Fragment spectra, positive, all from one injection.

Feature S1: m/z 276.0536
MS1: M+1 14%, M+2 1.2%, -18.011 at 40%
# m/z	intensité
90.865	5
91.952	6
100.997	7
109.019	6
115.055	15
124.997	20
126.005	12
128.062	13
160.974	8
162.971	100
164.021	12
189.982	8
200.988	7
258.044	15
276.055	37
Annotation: Tentative composition C13H16ClKNO+. This ion alone may not settle the call. (p = 0.59). It comes off at 77 s. Energy setting: 53.
Peaks: m/z 115.055 C9H7+ (C4H9ClKNO lost); m/z 128.062 C10H8+•; m/z 162.971 C7H5ClK+ (C6H11NO lost); m/z 189.982 C8H6ClKN+ (C5H10O lost); m/z 258.044 C13H14ClKN+ (H2O lost); m/z 276.055 C13H16ClKNO+ (precursor)

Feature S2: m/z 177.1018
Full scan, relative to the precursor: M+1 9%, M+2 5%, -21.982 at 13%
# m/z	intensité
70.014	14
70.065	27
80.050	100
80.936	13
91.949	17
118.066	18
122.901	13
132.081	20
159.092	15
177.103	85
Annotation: Tentatively N-Formylnornicotine, O=CN1CCCC1c1cccnc1 (C10H12N2O, [M+H]+). Likely class: Pyridines and derivatives. (p = 0.54). It comes off at 77 s. Energy setting: 53.
Candidates for C10H12N2O [M+H]+, with the chance of each: 0.54 N-Formylnornicotine, O=CN1CCCC1c1cccnc1; 0.46 none of these
Peaks: m/z 70.065 C4H8N+ (C6H5NO lost); m/z 80.050 C5H6N+ (C5H7NO lost); m/z 118.066 C8H8N+ (C2H5NO lost); m/z 132.081 C9H10N+ (CH3NO lost); m/z 159.092 C10H11N2+ (H2O lost); m/z 177.103 C10H13N2O+ (precursor)

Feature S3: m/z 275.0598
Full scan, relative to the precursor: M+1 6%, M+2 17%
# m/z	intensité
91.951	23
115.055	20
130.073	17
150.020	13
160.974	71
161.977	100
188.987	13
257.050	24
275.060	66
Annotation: Likely inorganic or metal-containing ion. (p = 0.80). It comes off at 78 s. Energy setting: 53.

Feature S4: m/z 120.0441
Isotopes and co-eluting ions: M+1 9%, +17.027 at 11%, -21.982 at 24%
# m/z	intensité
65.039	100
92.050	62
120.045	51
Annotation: Likely formula C7H5NO ([M+H]+, ion C7H6NO+). (p = 0.96). It comes off at 80 s. Energy setting: 53.
Candidates for C7H5NO [M+H]+, with the chance of each: 0.14 Benzoxazole, c1ccc2ocnc2c1; 0.05 Anthranil, c1ccc2nocc2c1; 0.05 2-Hydroxybenzonitrile, N#Cc1ccccc1O; 0.76 none of these
Peaks: m/z 65.039 C5H5+ (C2HNO lost); m/z 92.050 C6H6N+ (CO lost); m/z 120.045 C7H6NO+ (precursor)

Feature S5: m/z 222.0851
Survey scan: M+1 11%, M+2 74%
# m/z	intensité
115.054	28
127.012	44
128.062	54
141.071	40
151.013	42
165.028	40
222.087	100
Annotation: Ion formula C13H15ClN+; adduct and structure open. What was isolated is the M+2 isotope of that ion. It comes off at 81 s. Energy setting: 53.

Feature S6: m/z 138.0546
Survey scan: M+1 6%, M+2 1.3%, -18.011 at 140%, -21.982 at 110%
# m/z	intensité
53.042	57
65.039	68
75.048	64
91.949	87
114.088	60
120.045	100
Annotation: Ion formula C7H8NO2+; adduct and structure open. Much of the strong signal is not assigned to this ion. It comes off at 81 s. Energy setting: 53.

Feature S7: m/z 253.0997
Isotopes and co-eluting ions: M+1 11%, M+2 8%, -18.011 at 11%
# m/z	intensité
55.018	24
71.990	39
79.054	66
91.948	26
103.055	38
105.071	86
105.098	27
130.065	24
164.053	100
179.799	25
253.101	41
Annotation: Tentative composition C12H17N2O2S+. (p = 0.61). It comes off at 81 s. Energy setting: 53.
Peaks: m/z 55.018 C3H3O+ (C9H14N2OS lost); m/z 71.990 C2H2NS+ (C10H15NO2 lost); m/z 79.054 C6H7+ (C6H10N2O2S lost); m/z 103.055 C8H7+ (C4H10N2O2S lost); m/z 105.071 C8H9+ (C4H8N2O2S lost); m/z 130.065 C9H8N+ (C3H9NO2S lost); m/z 164.053 C9H10NS+ (C3H7NO2 lost); m/z 253.101 C12H17N2O2S+ (precursor)

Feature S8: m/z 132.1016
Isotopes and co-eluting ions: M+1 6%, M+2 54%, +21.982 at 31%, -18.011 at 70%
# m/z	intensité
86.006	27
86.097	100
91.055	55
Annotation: Likely formula C6H13NO2 ([M+H]+, ion C6H14NO2+). Likely class: Carboxylic acids and derivatives. (p = 0.77). It comes off at 83 s. Energy setting: 53.
Candidates for C6H13NO2 [M+H]+, with the chance of each: 0.27 Leucine, CC(C)CC(N)C(=O)O; 0.05 Isoleucine, CCC(C)C(N)C(=O)O; 0.68 none of these
Peaks: m/z 86.097 C5H12N+ (CH2O2 lost)

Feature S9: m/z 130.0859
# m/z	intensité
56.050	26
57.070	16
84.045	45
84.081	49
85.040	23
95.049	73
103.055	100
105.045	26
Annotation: Likely formula C6H11NO2 ([M+H]+, ion C6H12NO2+). (p = 0.84) The spectrum may be mixed. It comes off at 83 s. Energy setting: 53.
Peaks: m/z 56.050 C3H6N+ (C3H6O2 lost); m/z 57.070 C4H9+ (C2H3NO2 lost); m/z 84.045 C4H6NO+ (C2H6O lost); m/z 84.081 C5H10N+ (CH2O2 lost); m/z 95.049 C6H7O+ (H2O + NH3 lost)

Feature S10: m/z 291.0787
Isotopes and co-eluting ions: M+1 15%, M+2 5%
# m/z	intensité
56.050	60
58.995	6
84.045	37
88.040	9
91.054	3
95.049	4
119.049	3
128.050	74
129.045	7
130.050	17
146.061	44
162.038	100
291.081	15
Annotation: Tentative formulas, best first: C14H15N2O3S+ (score 0.66, explains 97%). If right, neutral C14H14N2O3S, [M+H]+. If C14H15N2O3S+: peaks explained: 162.038 C9H8NS+, 146.061 C9H8NO+, 130.050 C5H8NO3+, 129.045 C8H5N2+, 128.050 C9H6N+, 95.049 C6H7O+, 88.040 C3H6NO2+, 84.045 C4H6NO+, 58.995 C2H3S+, 56.050 C3H6N+. Losses from the precursor: C5H7NO3 to 162.038. It comes off at 84 s. Energy setting: 53.

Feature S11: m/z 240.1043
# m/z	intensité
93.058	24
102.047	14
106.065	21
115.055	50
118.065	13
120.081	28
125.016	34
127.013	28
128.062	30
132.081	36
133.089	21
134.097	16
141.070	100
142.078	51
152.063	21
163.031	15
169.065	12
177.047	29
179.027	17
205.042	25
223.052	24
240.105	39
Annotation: Tentative formulas, best first: C12H18NO2S+ (score 0.14, explains 60%). The spectrum may be mixed. It comes off at 84 s. Energy setting: 53.

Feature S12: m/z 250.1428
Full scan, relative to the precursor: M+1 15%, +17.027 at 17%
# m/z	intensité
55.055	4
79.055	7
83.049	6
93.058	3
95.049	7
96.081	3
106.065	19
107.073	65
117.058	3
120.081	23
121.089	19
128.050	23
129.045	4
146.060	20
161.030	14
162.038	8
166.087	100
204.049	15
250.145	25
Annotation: Tentative formulas, best first: C14H20NO3+ (score 0.72, explains 80%). If right, neutral C14H19NO3, [M+H]+. If C14H20NO3+: assigned ions: 166.087 C9H12NO2+, 146.060 C9H8NO+, 128.050 C9H6N+, 120.081 C8H10N+, 106.065 C7H8N+, 95.049 C6H7O+, 83.049 C5H7O+, 79.055 C6H7+, 55.055 C4H7+. It comes off at 84 s. Energy setting: 53.

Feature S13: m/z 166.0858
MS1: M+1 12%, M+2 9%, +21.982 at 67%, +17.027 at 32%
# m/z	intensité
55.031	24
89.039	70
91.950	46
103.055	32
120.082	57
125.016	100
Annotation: Ion formula C9H12NO2+; adduct and structure open. Much of the strong signal is not assigned to this ion. It comes off at 87 s. Energy setting: 53.

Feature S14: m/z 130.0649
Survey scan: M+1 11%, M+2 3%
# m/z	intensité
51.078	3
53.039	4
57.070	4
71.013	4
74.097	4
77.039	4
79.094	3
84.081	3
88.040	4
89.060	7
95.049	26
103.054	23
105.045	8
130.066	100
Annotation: Ion formula C9H8N+; adduct and structure open. It comes off at 87 s. Energy setting: 53.

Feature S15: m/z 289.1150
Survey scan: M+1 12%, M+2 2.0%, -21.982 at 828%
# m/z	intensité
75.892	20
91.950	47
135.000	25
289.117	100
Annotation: Tentative composition C13H18N2NaO4+. This ion alone may not settle the call. It comes off at 88 s. Energy setting: 53.

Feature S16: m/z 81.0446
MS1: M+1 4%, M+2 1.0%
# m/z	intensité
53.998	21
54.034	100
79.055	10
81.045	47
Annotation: Ion formula C4H5N2+; adduct and structure open. This scan alone may not settle the call. (p = 0.97). It comes off at 90 s. Energy setting: 53.
Candidates for C4H4N2 [M+H]+, with the chance of each: 0.13 Pyrimidine, c1cncnc1; 0.07 Pyrazine, c1cnccn1; 0.80 none of these
Peaks: m/z 54.034 C3H4N+ (HCN lost); m/z 81.045 C4H5N2+ (precursor)

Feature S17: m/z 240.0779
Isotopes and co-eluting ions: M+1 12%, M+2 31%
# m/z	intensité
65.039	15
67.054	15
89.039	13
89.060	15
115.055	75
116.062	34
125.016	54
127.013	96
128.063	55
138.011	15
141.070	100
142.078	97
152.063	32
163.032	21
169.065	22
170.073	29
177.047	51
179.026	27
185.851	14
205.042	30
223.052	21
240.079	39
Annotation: Tentatively Hydroxynorketamine, NC1(c2ccccc2Cl)CCCC(O)C1=O (C12H14ClNO2, [M+H]+). (p = 0.62). It comes off at 90 s. Energy setting: 53.
Candidates for C12H14ClNO2 [M+H]+, with the chance of each: 0.62 Hydroxynorketamine, NC1(c2ccccc2Cl)CCCC(O)C1=O; 0.07 2-amino-2-(2-chlorophenyl)-5-hydroxycyclohexan-1-one, NC1(c2ccccc2Cl)CCC(O)CC1=O; 0.31 none of these
Peaks: m/z 65.039 C5H5+ (C7H10ClNO2 lost); m/z 67.054 C5H7+ (C7H8ClNO2 lost); m/z 89.039 C7H5+ (C5H10ClNO2 lost); m/z 115.055 C9H7+ (C3H8ClNO2 lost); m/z 116.062 C9H8+•; m/z 125.016 C7H6Cl+ (C5H9NO2 lost); m/z 128.063 C10H8+•; m/z 138.011 C7H5ClN+ (C5H10O2 lost); m/z 141.070 C11H9+ (CH6ClNO2 lost); m/z 142.078 C11H10+•; m/z 152.063 C12H8+•; m/z 163.032 C10H8Cl+ (C2H7NO2 lost); m/z 169.065 C9H12ClN+•; m/z 170.073 C9H13ClN+ (C3H2O2 lost); m/z 177.047 C11H10Cl+ (CH5NO2 lost); m/z 179.026 C10H8ClO+ (C2H7NO lost); m/z 205.042 C12H10ClO+ (H2O + NH3 lost); m/z 223.052 C12H12ClO2+ (NH3 lost); m/z 240.079 C12H15ClNO2+ (precursor)

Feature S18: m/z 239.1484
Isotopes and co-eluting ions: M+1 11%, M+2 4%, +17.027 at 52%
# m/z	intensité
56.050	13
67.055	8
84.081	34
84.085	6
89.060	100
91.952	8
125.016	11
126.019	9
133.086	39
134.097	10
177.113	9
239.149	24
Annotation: Not annotated. It comes off at 90 s. Energy setting: 53.

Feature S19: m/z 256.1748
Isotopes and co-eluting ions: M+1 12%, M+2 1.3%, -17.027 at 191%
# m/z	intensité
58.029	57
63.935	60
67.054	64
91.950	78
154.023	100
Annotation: Tentative composition C10H26NO6+. This scan alone may not settle the call. Much of the strong signal is not assigned to this ion. It comes off at 91 s. Energy setting: 53.

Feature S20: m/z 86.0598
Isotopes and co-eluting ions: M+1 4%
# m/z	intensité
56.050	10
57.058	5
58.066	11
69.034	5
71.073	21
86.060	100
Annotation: Likely formula C4H7NO ([M+H]+, ion C4H8NO+). (p = 0.87). It comes off at 91 s. Energy setting: 53.
Candidates for C4H7NO [M+H]+, with the chance of each: 0.13 2-Pyrrolidinone, OC1=NCCC1; 0.04 1-(aziridin-1-yl)ethanone, CC(=O)N1CC1; 0.83 none of these
Peaks: m/z 56.050 C3H6N+ (CH2O lost); m/z 58.066 C3H8N+ (CO lost); m/z 69.034 C4H5O+ (NH3 lost); m/z 86.060 C4H8NO+ (precursor)

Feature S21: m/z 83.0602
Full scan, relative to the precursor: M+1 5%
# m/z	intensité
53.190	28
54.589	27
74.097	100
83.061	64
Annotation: Tentative composition C4H7N2+. This scan alone may not settle the call. Much of the strong signal is not assigned to this ion. It comes off at 93 s. Energy setting: 53.

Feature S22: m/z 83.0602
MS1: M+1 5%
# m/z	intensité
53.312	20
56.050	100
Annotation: Likely formula C4H6N2 ([M+H]+, ion C4H7N2+). This scan alone may not settle the call. (p = 0.71). It comes off at 93 s. Energy setting: 53.
Candidates for C4H6N2 [M+H]+, with the chance of each: 0.37 Fomepizole, Cc1cn[nH]c1; 0.10 1-Methylimidazole, Cn1ccnc1; 0.04 4-methylimidazole, Cc1cnc[nH]1; 0.49 none of these
Peaks: m/z 56.050 C3H6N+ (HCN lost)

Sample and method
Organism: Rattus norvegicus
Acquired on: Thermo Q Exactive Orbitrap
Run details: time: 3 weeks treatment; dose: 15 mg/kg/day; treatment: fluoxetine; health: chronic social isolation (depression model); material: serum; group: Chronic social isolation
Dataset: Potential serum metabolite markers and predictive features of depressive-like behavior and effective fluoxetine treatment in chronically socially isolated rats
